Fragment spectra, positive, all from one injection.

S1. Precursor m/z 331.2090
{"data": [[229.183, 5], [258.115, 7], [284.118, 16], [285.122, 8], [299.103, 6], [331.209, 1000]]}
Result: Composition C15H32NaO6+; not identified further. This ion alone may not settle the call. RT = 491 s

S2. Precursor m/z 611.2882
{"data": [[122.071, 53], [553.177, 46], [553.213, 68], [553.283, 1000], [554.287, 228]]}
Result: Tentatively COC(=O)COCCOCCOCCOCCOCCOCCOCCOCCOCCOCCOCC(=O)O (C25H48O15, [M+Na]+). This ion alone may not settle the call. (p = 0.66). RT = 496 s.
Assigned peaks: 553.283 = C23H46NaO13+ (loss of C2H2O2)

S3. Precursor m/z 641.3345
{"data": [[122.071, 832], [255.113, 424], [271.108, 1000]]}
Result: Composition C27H54NaO15+; not identified further. This ion alone may not settle the call. RT = 503 s

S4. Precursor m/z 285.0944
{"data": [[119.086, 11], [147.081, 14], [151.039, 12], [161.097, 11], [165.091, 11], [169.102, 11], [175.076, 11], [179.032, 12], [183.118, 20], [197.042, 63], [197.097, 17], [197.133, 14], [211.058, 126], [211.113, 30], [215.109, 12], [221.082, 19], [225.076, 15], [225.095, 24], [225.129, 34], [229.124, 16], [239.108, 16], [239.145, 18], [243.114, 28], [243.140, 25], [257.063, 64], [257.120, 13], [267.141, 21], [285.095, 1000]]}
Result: Reads as calcium adduct ion (CaC11H21N2O2S+). (p = 0.57). RT = 503 s

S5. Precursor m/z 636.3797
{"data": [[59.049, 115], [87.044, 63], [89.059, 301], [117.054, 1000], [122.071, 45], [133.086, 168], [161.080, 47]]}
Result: Likely COC(=O)COCCOCCOCCOCCOCCOCCOCCOCCOCCOCCOCCOCCO (C27H54O15, [M+NH4]+). Class: Carboxylic acids and derivatives. (p = 0.74). RT = 504 s.
Chance of each structure for C27H54O15 [M+NH4]+: COC(=O)COCCOCCOCCOCCOCCOCCOCCOCCOCCOCCOCCOCCO (0.74); O=C(O)CCOCCOCCOCCOCCOCCOCCOCCOCCOCCOCCOCCOCCO (0.06); other (0.20)
Assigned peaks: 59.049 = C3H7O+; 87.044 = C4H7O2+; 89.059 = C4H9O2+ (piece *CCOCCO); 117.054 = C5H9O3+; 133.086 = C6H13O3+ (piece *CCOCCOCCO); 161.080 = C7H13O4+

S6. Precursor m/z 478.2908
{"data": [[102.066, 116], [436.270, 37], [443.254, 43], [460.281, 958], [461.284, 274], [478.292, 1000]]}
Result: C25H40N3O6+; most likely C25H39N3O6 as [M+H]+. No structure assigned. (p = 0.88). RT = 509 s.
Assigned peaks: 102.066 = C3H8N3O+; 443.254 = C25H35N2O5+ (loss of H2O + NH3); 460.281 = C25H38N3O5+ (loss of H2O); 478.292 = C25H40N3O6+ (precursor)

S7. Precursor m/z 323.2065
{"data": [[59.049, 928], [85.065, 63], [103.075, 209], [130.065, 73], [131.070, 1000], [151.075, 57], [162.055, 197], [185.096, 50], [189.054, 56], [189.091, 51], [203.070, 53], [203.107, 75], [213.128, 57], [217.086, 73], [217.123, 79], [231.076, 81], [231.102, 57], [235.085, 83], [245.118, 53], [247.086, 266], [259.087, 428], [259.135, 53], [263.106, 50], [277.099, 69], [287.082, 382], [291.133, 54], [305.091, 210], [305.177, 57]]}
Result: C15H31O7+; most likely C15H30O7 as [M+H]+. No structure assigned. (p = 0.83). RT = 510 s.
Chance of each structure for C15H30O7 [M+H]+: CC(O)COC(C)COC(C)COC(C)COC(C)C(=O)O (in silico) (0.14); other (0.86)
Assigned peaks: 59.049 = C3H7O+; 85.065 = C5H9O+; 103.075 = C5H11O2+; 131.070 = C6H11O3+; 151.075 = C9H11O2+

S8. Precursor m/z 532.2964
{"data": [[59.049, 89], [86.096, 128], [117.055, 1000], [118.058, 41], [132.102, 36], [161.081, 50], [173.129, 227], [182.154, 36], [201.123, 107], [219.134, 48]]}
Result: Likely COC(=O)COCCOCCOCCOCCOCCOCCOCCOCCOCC(=O)OC (C22H42O13, [M+NH4]+). (p = 0.71). RT = 512 s.
Chance of each structure for C22H42O13 [M+NH4]+: COC(=O)COCCOCCOCCOCCOCCOCCOCCOCCOCC(=O)OC (0.71); O=C(O)CCOCCOCCOCCOCCOCCOCCOCCOCCOCCC(=O)O (0.03); other (0.26)
Assigned peaks: 59.049 = C3H7O+; 117.055 = C5H9O3+ (piece *CCOCC(=O)OC); 161.081 = C7H13O4+ (piece *CCOCCOCC(=O)OC)

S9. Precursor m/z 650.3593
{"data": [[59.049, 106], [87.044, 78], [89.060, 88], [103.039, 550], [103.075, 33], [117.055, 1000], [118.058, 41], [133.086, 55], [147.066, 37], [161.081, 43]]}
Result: Likely COC(=O)COCCOCCOCCOCCOCCOCCOCCOCCOCCOCCOCCOCC(=O)O (C27H52O16, [M+NH4]+). (p = 0.71). RT = 514 s.
Chance of each structure for C27H52O16 [M+NH4]+: COC(=O)COCCOCCOCCOCCOCCOCCOCCOCCOCCOCCOCCOCC(=O)O (0.71); other (0.29)
Assigned peaks: 59.049 = C3H7O+; 87.044 = C4H7O2+; 89.060 = C4H9O2+; 103.039 = C4H7O3+; 117.055 = C5H9O3+ (piece *CCOCC(=O)OC); 133.086 = C6H13O3+; 161.081 = C7H13O4+ (piece *CCOCCOCC(=O)OC)

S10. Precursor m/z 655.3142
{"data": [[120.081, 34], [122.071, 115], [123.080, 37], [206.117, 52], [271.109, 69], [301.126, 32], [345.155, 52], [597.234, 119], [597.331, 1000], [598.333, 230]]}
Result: Composition C27H52NaO16+; not identified further. This ion alone may not settle the call. RT = 515 s

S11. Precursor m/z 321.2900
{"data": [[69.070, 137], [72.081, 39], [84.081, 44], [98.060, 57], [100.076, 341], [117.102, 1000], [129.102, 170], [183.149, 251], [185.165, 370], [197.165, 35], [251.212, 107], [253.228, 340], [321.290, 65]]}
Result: Tentative composition C20H37N2O+. (p = 0.84). RT = 517 s.
Assigned peaks: 69.070 = C5H9+; 84.081 = C5H10N+; 98.060 = C5H8NO+; 100.076 = C5H10NO+; 117.102 = C5H13N2O+; 129.102 = C6H13N2O+; 183.149 = C10H19N2O+; 185.165 = C10H21N2O+; 251.212 = C15H27N2O+ (loss of C5H10); 253.228 = C15H29N2O+ (loss of C5H8); 321.290 = C20H37N2O+ (precursor)

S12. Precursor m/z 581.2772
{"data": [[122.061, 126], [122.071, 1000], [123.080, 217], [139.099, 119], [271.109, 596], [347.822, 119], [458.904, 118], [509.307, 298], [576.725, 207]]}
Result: Tentative composition C24H46NaO14+. This ion alone may not settle the call. RT = 522 s

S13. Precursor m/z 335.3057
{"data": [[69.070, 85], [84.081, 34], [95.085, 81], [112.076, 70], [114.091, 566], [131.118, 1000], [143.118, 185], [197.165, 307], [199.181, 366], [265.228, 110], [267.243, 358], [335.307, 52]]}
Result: C21H39N2O+; most likely C21H38N2O as [M+H]+. No structure assigned. (p = 0.87). RT = 528 s.
Chance of each structure for C21H38N2O [M+H]+: CC(=O)NCCCCN(CC=C(C)C)CC=C(C)CCC=C(C)C (in silico) (0.15); other (0.85)
Assigned peaks: 69.070 = C5H9+; 95.085 = C7H11+; 112.076 = C6H10NO+; 114.091 = C6H12NO+; 131.118 = C6H15N2O+; 143.118 = C7H15N2O+; 197.165 = C11H21N2O+; 199.181 = C11H23N2O+; 265.228 = C16H29N2O+ (loss of C5H10); 267.243 = C16H31N2O+ (loss of C5H8); 335.307 = C21H39N2O+ (precursor)

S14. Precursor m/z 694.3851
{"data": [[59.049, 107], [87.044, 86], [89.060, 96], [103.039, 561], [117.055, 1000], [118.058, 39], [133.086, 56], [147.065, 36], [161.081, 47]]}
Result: Tentatively COC(=O)COCCOCCOCCOCCOCCOCCOCCOCCOCCOCCOCCOCCOCC(=O)O (C29H56O17, [M+NH4]+). (p = 0.62). RT = 532 s.
Chance of each structure for C29H56O17 [M+NH4]+: COC(=O)COCCOCCOCCOCCOCCOCCOCCOCCOCCOCCOCCOCCOCC(=O)O (0.62); other (0.38)
Assigned peaks: 59.049 = C3H7O+; 87.044 = C4H7O2+; 89.060 = C4H9O2+; 103.039 = C4H7O3+; 117.055 = C5H9O3+; 133.086 = C6H13O3+; 161.081 = C7H13O4+

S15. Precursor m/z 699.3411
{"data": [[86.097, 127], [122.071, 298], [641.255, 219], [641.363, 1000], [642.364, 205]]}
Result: Small ions: 122.071 C6H8N3+, 86.097 C5H12N+. Formula: undetermined. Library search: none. RT = 533 s

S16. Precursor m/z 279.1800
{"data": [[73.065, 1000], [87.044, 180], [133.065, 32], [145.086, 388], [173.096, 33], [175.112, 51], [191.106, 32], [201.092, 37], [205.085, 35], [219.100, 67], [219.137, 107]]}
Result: C13H27O6+; most likely C13H26O6 as [M+H]+. No structure assigned. (p = 0.84). RT = 536 s.
Assigned peaks: 73.065 = C4H9O+; 87.044 = C4H7O2+; 145.086 = C7H13O3+; 175.112 = C12H15O+

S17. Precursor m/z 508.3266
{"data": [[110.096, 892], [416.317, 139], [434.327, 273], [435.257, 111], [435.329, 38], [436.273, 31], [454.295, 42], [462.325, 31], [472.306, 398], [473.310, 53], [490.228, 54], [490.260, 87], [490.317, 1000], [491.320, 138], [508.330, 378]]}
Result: C28H46NO7+; most likely C28H45NO7 as [M+H]+. No structure assigned. (p = 0.74). RT = 537 s.
Chance of each structure for C28H45NO7 [M+H]+: Borrelidin J, CC(CC(C)CC(C)C(O)C(C#N)=CC=CCC(O)C1CCCC1C(=O)O)CC(C)C(O)CC(=O)O (0.08); CC1CCC2N(C1)CC1C(C(O)C(O)C3(O)C1CC14OCC5(O)C(O)CCC1(C)C5CCC34)C2(C)O (in silico) (0.08); other (0.84)
Assigned peaks: 110.096 = C7H12N+; 416.317 = C26H42NO3+ (loss of C2H4O4); 434.327 = C26H44NO4+ (loss of C2H2O3); 454.295 = C28H40NO4+ (loss of 3 H2O); 472.306 = C28H42NO5+ (loss of 2 H2O); 490.317 = C28H44NO6+ (loss of H2O); 508.330 = C28H46NO7+ (precursor)

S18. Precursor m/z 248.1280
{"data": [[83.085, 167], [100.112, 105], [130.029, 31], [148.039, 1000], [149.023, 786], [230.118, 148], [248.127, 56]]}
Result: Likely 2-(cyclohexylcarbamoyl)benzoic acid, O=C(O)c1ccccc1C(=O)NC1CCCCC1 (C14H17NO3, [M+H]+). Class: Benzene and substituted derivatives. (p = 0.76). RT = 540 s.
Chance of each structure for C14H17NO3 [M+H]+: 2-(cyclohexylcarbamoyl)benzoic acid, O=C(O)c1ccccc1C(=O)NC1CCCCC1 (0.76); other (0.24)
Assigned peaks: 83.085 = C6H11+ (piece *C1CCCCC1); 100.112 = C6H14N+ (piece *NC1CCCCC1); 148.039 = C8H6NO2+; 149.023 = C8H5O3+ (piece *C(=O)c1ccccc1C(=O)O); 230.118 = C14H16NO2+ (loss of H2O); 248.127 = C14H18NO3+ (precursor)

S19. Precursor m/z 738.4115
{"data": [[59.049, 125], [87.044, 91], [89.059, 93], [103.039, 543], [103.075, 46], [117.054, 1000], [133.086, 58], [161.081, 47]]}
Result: Tentatively COC(=O)COCCOCCOCCOCCOCCOCCOCCOCCOCCOCCOCCOCCOCCOCC(=O)O (C31H60O18, [M+NH4]+). (p = 0.54). RT = 548 s.
Chance of each structure for C31H60O18 [M+NH4]+: COC(=O)COCCOCCOCCOCCOCCOCCOCCOCCOCCOCCOCCOCCOCCOCC(=O)O (0.54); other (0.46)
Assigned peaks: 59.049 = C3H7O+; 87.044 = C4H7O2+; 89.059 = C4H9O2+; 103.039 = C4H7O3+; 103.075 = C5H11O2+; 117.054 = C5H9O3+; 133.086 = C6H13O3+; 161.081 = C7H13O4+

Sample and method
Source given for the study: environmental samples
Instrument: Q Exactive
Preparation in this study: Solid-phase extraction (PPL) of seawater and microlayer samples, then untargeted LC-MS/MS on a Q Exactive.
This injection: extract: solid-phase extraction (PPL); material: total organic matter; setting: seaspray mesocosm
Study: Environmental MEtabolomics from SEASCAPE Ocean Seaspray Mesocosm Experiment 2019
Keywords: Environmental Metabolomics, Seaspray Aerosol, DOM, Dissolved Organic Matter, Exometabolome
